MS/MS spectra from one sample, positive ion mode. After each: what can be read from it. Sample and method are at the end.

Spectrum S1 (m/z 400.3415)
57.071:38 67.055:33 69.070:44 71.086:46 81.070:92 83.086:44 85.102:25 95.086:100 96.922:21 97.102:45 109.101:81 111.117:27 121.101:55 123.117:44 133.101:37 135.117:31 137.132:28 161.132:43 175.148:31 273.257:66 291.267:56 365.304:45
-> A weak lead: MG 20:2, C23H42O4, [M+NH4]+. Estimated probability 0.91. Retention time: 16.7 min.
Assigned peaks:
  57.071 C4H9+
  67.055 C5H7+
  69.070 C5H9+
  71.086 C5H11+
  81.070 C6H9+
  83.086 C6H11+
  85.102 C6H13+
  95.086 C7H11+
  97.102 C7H13+
  109.101 C8H13+
  111.117 C8H15+
  121.101 C9H13+
  123.117 C9H15+
  133.101 C10H13+
  135.117 C10H15+
  137.132 C10H17+
  161.132 C12H17+
  175.148 C13H19+

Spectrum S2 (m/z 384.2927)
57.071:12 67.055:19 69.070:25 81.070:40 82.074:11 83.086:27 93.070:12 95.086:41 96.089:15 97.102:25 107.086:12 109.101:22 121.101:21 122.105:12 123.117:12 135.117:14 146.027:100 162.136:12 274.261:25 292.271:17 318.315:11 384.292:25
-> Candidate ion formulas, none certain: C22H42NO2S+ (score 0.21, explains 71%). Small ions: 135.117 C10H15+, 123.117 C9H15+, 121.101 C9H13+, 109.101 C8H13+, 107.086 C8H11+, 97.102 C7H13+, 95.086 C7H11+, 93.070 C7H9+, 83.086 C6H11+, 81.070 C6H9+, 69.070 C5H9+, 67.055 C5H7+. Retention time: 16.8 min.

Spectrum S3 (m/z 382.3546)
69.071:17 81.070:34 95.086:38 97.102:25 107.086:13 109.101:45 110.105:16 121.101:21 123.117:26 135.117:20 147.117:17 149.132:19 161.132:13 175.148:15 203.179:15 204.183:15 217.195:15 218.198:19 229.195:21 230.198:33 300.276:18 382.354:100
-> The ion is C28H45+. Likely class: Steroids and steroid derivatives. What was isolated is the M+1 isotope of that ion. Estimated probability 0.94. Retention time: 16.8 min.

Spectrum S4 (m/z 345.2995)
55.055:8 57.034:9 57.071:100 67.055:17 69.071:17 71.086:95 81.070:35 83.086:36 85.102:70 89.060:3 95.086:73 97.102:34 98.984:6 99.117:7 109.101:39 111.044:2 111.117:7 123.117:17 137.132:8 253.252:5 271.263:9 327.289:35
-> Likely the lipid MG 17:0 (C20H40O4, [M+H]+). Estimated probability 0.77. Retention time: 16.8 min.
Assigned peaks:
  55.055 C4H7+
  57.034 C3H5O+
  57.071 C4H9+
  67.055 C5H7+
  69.071 C5H9+
  71.086 C5H11+
  81.070 C6H9+
  83.086 C6H11+
  85.102 C6H13+
  95.086 C7H11+
  97.102 C7H13+
  99.117 C7H15+
  109.101 C8H13+
  111.117 C8H15+
  123.117 C9H15+
  137.132 C10H17+
  253.252 C17H33O+
  271.263 C17H35O2+

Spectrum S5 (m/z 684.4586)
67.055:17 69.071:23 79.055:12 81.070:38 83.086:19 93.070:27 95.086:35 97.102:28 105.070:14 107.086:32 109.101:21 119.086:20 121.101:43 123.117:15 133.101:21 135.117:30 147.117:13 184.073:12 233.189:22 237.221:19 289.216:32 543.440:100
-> Ion formula probably C37H67NO8P+. Estimated probability 0.83. Retention time: 16.8 min.
Assigned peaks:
  67.055 C5H7+
  69.071 C5H9+
  79.055 C6H7+
  81.070 C6H9+
  83.086 C6H11+
  93.070 C7H9+
  95.086 C7H11+
  97.102 C7H13+
  105.070 C8H9+
  107.086 C8H11+
  109.101 C8H13+
  119.086 C9H11+
  121.101 C9H13+
  123.117 C9H15+
  133.101 C10H13+
  135.117 C10H15+
  147.117 C11H15+
  184.073 C5H15NO4P+
  289.216 C19H29O2+
  543.440 C35H59O4+

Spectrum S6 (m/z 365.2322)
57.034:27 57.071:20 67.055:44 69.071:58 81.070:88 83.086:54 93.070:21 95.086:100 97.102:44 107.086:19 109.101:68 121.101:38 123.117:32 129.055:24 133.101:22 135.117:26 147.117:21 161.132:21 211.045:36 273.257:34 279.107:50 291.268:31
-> Candidate ion formulas, none certain: C21H33O5+ (score 0.49, explains 65%). Small ions: 161.132 C12H17+, 147.117 C11H15+, 135.117 C10H15+, 133.101 C10H13+, 129.055 C6H9O3+, 123.117 C9H15+, 121.101 C9H13+, 109.101 C8H13+, 107.086 C8H11+, 97.102 C7H13+, 95.086 C7H11+, 93.070 C7H9+, 83.086 C6H11+, 81.070 C6H9+. Retention time: 16.9 min.

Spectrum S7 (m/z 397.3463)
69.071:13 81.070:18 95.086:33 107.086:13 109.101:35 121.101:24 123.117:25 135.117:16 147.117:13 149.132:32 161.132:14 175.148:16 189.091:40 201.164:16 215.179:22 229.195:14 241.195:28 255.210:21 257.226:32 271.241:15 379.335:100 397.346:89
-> The ion is C28H45O+. Likely class: Steroids and steroid derivatives. Estimated probability 1.00. Retention time: 17.0 min.
Assigned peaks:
  69.071 C5H9+
  81.070 C6H9+
  95.086 C7H11+
  107.086 C8H11+
  109.101 C8H13+
  121.101 C9H13+
  123.117 C9H15+
  135.117 C10H15+
  147.117 C11H15+
  149.132 C11H17+
  161.132 C12H17+
  175.148 C13H19+
  201.164 C15H21+
  215.179 C16H23+
  229.195 C17H25+
  241.195 C18H25+
  255.210 C19H27+
  257.226 C19H29+
  397.346 C28H45O+ (precursor)

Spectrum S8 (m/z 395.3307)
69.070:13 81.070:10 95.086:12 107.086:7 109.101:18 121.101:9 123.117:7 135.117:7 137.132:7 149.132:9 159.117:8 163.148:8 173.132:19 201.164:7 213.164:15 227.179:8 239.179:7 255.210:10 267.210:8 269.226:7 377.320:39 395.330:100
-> The ion is C28H43O+. Likely class: Steroids and steroid derivatives. Estimated probability 0.99. Retention time: 17.0 min.
Assigned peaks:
  69.070 C5H9+
  81.070 C6H9+
  95.086 C7H11+
  107.086 C8H11+
  109.101 C8H13+
  121.101 C9H13+
  123.117 C9H15+
  135.117 C10H15+
  137.132 C10H17+
  149.132 C11H17+
  159.117 C12H15+
  163.148 C12H19+
  173.132 C13H17+
  201.164 C15H21+
  213.164 C16H21+
  227.179 C17H23+
  239.179 C18H23+
  267.210 C20H27+
  269.226 C20H29+
  395.330 C28H43O+ (precursor)

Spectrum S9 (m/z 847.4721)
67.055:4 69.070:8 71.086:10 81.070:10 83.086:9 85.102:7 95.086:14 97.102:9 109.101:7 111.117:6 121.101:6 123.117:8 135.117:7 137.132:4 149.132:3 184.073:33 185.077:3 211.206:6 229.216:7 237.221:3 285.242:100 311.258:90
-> Small ions: 135.117 C10H15+, 123.117 C9H15+, 121.101 C9H13+, 111.117 C8H15+, 109.101 C8H13+, 97.102 C7H13+, 95.086 C7H11+, 85.102 C6H13+, 83.086 C6H11+, 81.070 C6H9+, 71.086 C5H11+, 69.070 C5H9+. Retention time: 17.0 min.

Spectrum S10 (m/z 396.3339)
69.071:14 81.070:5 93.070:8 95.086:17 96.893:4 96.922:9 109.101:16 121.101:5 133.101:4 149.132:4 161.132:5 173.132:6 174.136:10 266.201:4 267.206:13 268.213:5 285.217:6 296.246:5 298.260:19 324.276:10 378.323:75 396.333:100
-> Small ions: 173.132 C13H17+, 149.132 C11H17+, 133.101 C10H13+, 121.101 C9H13+, 109.101 C8H13+, 95.086 C7H11+, 93.070 C7H9+, 81.070 C6H9+, 69.071 C5H9+. Retention time: 17.1 min.

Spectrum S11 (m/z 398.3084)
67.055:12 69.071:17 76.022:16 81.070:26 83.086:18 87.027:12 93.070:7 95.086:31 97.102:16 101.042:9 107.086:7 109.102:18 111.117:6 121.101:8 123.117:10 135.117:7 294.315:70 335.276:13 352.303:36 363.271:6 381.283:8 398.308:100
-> Ion formula probably C23H44NO2S+. Estimated probability 0.70. Retention time: 17.2 min.
Assigned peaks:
  67.055 C5H7+
  69.071 C5H9+
  76.022 C2H6NS+
  81.070 C6H9+
  83.086 C6H11+
  87.027 C4H7S+
  93.070 C7H9+
  95.086 C7H11+
  97.102 C7H13+
  101.042 C5H9S+
  107.086 C8H11+
  109.102 C8H13+
  111.117 C8H15+
  121.101 C9H13+
  123.117 C9H15+
  135.117 C10H15+
  381.283 C23H41O2S+
  398.308 C23H44NO2S+ (precursor)
Candidates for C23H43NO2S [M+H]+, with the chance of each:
  0.15 CCCCCCCCC=CCCCCCCCCCC1NC(C(=O)O)CS1 (in silico)
  0.85 none of these

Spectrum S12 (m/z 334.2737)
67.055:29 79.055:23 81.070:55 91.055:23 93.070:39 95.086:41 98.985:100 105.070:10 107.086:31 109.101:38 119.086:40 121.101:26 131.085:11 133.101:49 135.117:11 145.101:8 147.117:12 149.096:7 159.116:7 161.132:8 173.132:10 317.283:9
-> The ion is C21H36NO2+. Estimated probability 0.95. Retention time: 17.3 min.
Assigned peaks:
  67.055 C5H7+
  79.055 C6H7+
  81.070 C6H9+
  91.055 C7H7+
  93.070 C7H9+
  95.086 C7H11+
  105.070 C8H9+
  107.086 C8H11+
  109.101 C8H13+
  119.086 C9H11+
  121.101 C9H13+
  131.085 C10H11+
  133.101 C10H13+
  135.117 C10H15+
  145.101 C11H13+
  147.117 C11H15+
  149.096 C10H13O+
  159.116 C12H15+
  161.132 C12H17+
  173.132 C13H17+

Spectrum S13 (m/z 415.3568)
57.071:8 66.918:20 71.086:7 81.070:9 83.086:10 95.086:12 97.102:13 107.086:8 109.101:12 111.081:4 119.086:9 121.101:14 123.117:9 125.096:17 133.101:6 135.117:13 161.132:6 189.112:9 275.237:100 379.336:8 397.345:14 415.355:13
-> Likely formula C28H46O2 ([M+H]+, ion C28H47O2+). Estimated probability 0.84. Retention time: 17.3 min.
Assigned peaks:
  57.071 C4H9+
  71.086 C5H11+
  81.070 C6H9+
  83.086 C6H11+
  95.086 C7H11+
  97.102 C7H13+
  107.086 C8H11+
  109.101 C8H13+
  111.081 C7H11O+
  119.086 C9H11+
  121.101 C9H13+
  123.117 C9H15+
  125.096 C8H13O+
  133.101 C10H13+
  135.117 C10H15+
  161.132 C12H17+
  275.237 C19H31O+
  379.336 C28H43+
  415.355 C28H47O2+ (precursor)

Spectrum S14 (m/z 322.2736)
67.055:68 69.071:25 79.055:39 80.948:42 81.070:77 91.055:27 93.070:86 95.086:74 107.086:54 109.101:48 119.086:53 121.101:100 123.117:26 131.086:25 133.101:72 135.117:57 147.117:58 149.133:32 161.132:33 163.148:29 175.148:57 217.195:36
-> The ion is C20H36NO2+. A better scan would help confirm this. Estimated probability 0.98. Retention time: 17.4 min.
Assigned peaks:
  67.055 C5H7+
  69.071 C5H9+
  79.055 C6H7+
  81.070 C6H9+
  91.055 C7H7+
  93.070 C7H9+
  95.086 C7H11+
  107.086 C8H11+
  109.101 C8H13+
  119.086 C9H11+
  121.101 C9H13+
  123.117 C9H15+
  131.086 C10H11+
  133.101 C10H13+
  135.117 C10H15+
  147.117 C11H15+
  149.133 C11H17+
  161.132 C12H17+
  163.148 C12H19+
  175.148 C13H19+
  217.195 C16H25+

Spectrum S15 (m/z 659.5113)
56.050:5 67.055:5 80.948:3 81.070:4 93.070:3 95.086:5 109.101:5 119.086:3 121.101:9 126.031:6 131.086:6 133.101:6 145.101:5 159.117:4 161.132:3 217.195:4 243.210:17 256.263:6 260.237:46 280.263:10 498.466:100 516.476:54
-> Small ions: 133.101 C10H13+, 131.086 C10H11+, 121.101 C9H13+, 95.086 C7H11+. Retention time: 17.4 min.

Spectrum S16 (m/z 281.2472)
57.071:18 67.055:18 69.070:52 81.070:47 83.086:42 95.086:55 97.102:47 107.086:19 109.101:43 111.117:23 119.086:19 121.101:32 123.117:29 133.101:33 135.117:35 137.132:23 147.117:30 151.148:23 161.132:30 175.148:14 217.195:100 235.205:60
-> Likely formula C18H32O2 ([M+H]+, ion C18H33O2+). Likely class: Fatty Acyls. Estimated probability 0.83. Retention time: 17.5 min.
Assigned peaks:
  57.071 C4H9+
  67.055 C5H7+
  69.070 C5H9+
  81.070 C6H9+
  83.086 C6H11+
  95.086 C7H11+
  97.102 C7H13+
  107.086 C8H11+
  109.101 C8H13+
  111.117 C8H15+
  119.086 C9H11+
  121.101 C9H13+
  123.117 C9H15+
  133.101 C10H13+
  135.117 C10H15+
  137.132 C10H17+
  147.117 C11H15+
  151.148 C11H19+
  217.195 C16H25+
  235.205 C16H27O+

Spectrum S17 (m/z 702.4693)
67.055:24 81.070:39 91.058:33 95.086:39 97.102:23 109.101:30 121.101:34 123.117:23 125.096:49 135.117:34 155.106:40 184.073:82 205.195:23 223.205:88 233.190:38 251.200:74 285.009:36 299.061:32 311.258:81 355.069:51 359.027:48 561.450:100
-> Ion formula probably C37H69NO9P+. Likely class: Glycerophospholipids. Estimated probability 0.79. Retention time: 17.7 min.
Assigned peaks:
  67.055 C5H7+
  81.070 C6H9+
  95.086 C7H11+
  97.102 C7H13+
  109.101 C8H13+
  121.101 C9H13+
  123.117 C9H15+
  125.096 C8H13O+
  135.117 C10H15+
  155.106 C9H15O2+
  184.073 C5H15NO4P+
  205.195 C15H25+
  223.205 C15H27O+
  233.190 C16H25O+
  251.200 C16H27O2+

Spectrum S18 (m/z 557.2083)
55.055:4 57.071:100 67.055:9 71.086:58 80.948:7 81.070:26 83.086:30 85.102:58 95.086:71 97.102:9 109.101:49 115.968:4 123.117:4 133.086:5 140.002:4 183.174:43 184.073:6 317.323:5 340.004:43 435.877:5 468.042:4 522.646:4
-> Small ions: 109.101 C8H13+, 97.102 C7H13+, 95.086 C7H11+, 85.102 C6H13+, 83.086 C6H11+, 81.070 C6H9+, 71.086 C5H11+. Retention time: 17.7 min.

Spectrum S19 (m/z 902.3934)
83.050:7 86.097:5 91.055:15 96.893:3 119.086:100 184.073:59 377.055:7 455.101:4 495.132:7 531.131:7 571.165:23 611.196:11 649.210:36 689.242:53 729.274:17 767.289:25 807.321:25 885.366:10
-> Ion formula probably C53H62NO8P2+. This ion alone may not settle the call. Estimated probability 0.73. Retention time: 17.8 min.
Assigned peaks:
  83.050 C5H7O+
  91.055 C7H7+
  119.086 C9H11+
  184.073 C5H15NO4P+
  377.055 C14H19O8P2+
  571.165 C29H33O8P2+
  611.196 C32H37O8P2+
  729.274 C41H47O8P2+
  767.289 C44H49O8P2+
  807.321 C47H53O8P2+

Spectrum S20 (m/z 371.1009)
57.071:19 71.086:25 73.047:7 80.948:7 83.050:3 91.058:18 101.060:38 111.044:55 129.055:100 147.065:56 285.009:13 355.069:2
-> Reads as magnesium adduct ion (MgC11H23O12+). Estimated probability 0.54. Retention time: 17.8 min.

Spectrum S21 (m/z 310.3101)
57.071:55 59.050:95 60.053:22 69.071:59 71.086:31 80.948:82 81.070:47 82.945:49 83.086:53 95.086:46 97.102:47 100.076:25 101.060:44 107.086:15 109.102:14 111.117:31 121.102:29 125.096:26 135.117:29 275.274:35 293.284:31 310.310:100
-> Ion formula probably C20H40NO+. Estimated probability 0.79. Retention time: 17.9 min.
Assigned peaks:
  57.071 C4H9+
  59.050 C3H7O+
  69.071 C5H9+
  71.086 C5H11+
  81.070 C6H9+
  83.086 C6H11+
  95.086 C7H11+
  97.102 C7H13+
  100.076 C5H10NO+
  107.086 C8H11+
  109.102 C8H13+
  111.117 C8H15+
  121.102 C9H13+
  125.096 C8H13O+
  135.117 C10H15+
  275.274 C20H35+
  293.284 C20H37O+
  310.310 C20H40NO+ (precursor)

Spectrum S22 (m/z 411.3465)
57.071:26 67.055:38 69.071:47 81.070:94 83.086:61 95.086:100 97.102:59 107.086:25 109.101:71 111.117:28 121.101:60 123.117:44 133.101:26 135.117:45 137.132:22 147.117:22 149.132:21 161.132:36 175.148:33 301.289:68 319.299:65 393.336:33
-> Likely formula C25H46O4 ([M+H]+, ion C25H47O4+). Likely class: Glycerolipids. Estimated probability 0.96. Retention time: 17.9 min.
Assigned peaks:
  57.071 C4H9+
  67.055 C5H7+
  69.071 C5H9+
  81.070 C6H9+
  83.086 C6H11+
  95.086 C7H11+
  97.102 C7H13+
  107.086 C8H11+
  109.101 C8H13+
  111.117 C8H15+
  121.101 C9H13+
  123.117 C9H15+
  133.101 C10H13+
  135.117 C10H15+
  137.132 C10H17+
  147.117 C11H15+
  149.132 C11H17+
  161.132 C12H17+
  175.148 C13H19+

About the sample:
Study organism: Bathymodiolus antarcticus|1684310
Acquired on: Q Exactive
Preparation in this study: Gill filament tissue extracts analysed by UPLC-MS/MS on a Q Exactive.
Study design: Spatial metabolomics of deep-sea mussel gill tissue hosting intracellular symbiotic bacteria. The UPLC-MS/MS assay profiles gill filament extracts from several Bathymodiolus and related mussel species, alongside blanks.
Material: gill filament
Study: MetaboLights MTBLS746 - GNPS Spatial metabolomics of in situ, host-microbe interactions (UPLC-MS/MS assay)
Tags: GNPS Metabolomics MetaboLights
MassIVE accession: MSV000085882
